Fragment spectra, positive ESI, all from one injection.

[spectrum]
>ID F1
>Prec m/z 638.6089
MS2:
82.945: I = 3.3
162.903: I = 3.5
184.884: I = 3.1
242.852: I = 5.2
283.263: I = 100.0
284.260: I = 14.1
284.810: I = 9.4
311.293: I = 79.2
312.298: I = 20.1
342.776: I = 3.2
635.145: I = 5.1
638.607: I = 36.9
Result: Ion formula probably C40H80NO4+. (p = 0.85). tR 10.3 min.
Annotated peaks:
638.607: precursor
311.293: C20H39O2+
283.263: C18H35O2+

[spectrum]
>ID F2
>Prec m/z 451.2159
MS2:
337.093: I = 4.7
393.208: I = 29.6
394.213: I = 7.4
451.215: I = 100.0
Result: Ion formula probably C25H31N4O2S+. (p = 0.51). tR 3.6 min.
Annotated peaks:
451.215: precursor
393.208: C23H29N4S+ (loss of C2H2O2)

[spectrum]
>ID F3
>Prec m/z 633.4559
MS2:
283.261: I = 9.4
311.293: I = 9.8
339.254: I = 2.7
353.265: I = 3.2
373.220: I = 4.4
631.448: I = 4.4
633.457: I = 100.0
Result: Ion formula probably C34H65O10+. (p = 0.50). tR 8.5 min.
Annotated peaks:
633.457: precursor
373.220: C19H33O7+
353.265: C21H37O4+
311.293: C20H39O2+
283.261: C18H35O2+

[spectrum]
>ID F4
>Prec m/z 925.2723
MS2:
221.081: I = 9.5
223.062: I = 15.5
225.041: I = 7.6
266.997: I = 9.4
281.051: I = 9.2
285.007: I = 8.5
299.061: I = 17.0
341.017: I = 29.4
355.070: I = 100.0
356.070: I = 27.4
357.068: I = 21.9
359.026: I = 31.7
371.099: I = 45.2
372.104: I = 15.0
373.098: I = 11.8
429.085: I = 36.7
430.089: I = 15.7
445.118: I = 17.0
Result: Reads as siloxane background ion. (p = 0.95). tR 11.5 min.

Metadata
Species: Homo sapiens
Acquired on: maXis
Preparation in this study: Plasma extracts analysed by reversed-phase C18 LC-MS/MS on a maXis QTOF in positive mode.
Material: blood plasma
Method: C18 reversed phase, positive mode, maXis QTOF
Title: ONR - Human-Plasma - QTOF
Keywords: human, plasma
Repository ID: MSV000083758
